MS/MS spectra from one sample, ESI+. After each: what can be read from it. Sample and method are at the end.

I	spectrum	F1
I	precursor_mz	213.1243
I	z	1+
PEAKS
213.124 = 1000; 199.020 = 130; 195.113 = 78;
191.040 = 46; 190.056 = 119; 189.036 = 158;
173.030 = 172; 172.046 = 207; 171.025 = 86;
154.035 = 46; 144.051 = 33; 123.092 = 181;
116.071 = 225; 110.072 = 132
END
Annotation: The ion is C10H17N2O3+. This scan alone may not settle the call. Elutes at 18 s.

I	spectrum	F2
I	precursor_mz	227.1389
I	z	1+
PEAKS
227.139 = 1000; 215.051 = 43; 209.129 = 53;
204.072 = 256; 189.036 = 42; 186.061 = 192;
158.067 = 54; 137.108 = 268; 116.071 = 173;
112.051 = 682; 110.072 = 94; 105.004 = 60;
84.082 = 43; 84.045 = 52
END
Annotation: The ion is C11H19N2O3+. This scan alone may not settle the call. Elutes at 18 s.

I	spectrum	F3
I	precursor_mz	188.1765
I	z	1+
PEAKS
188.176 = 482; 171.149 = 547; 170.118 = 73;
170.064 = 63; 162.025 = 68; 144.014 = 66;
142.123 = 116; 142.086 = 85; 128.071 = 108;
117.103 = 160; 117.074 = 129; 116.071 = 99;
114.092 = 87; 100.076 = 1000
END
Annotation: [M+H]+ of C9H21N3O; a weak lead is N1-Acetylspermidine, CC(=O)NCCCNCCCCN or something close to it. Estimated probability 0.52. Elutes at 20 s.
Structure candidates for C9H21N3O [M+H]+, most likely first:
N1-Acetylspermidine, CC(=O)NCCCNCCCCN 11%
not listed 89%
Peak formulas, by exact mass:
m/z 100.076 C5H10NO+ (C4H12N2 lost)
m/z 114.092 C6H12NO+ (C3H10N2 lost)
m/z 117.103 C5H13N2O+ (C4H9N lost)
m/z 142.123 C8H16NO+ (CH6N2 lost)
m/z 171.149 C9H19N2O+ (NH3 lost)
m/z 188.176 C9H22N3O+ (precursor)

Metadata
Sample origin: Mus musculus
Instrument: Q Exactive
Preparation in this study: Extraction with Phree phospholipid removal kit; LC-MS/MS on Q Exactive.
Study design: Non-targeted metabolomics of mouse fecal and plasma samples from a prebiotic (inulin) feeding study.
Material: feces
Extract: Phree phospholipid removal kit
Treatment: inulin prebiotic
Study: Plasma and Fecal Samples
Keywords: metabolomics, plasma
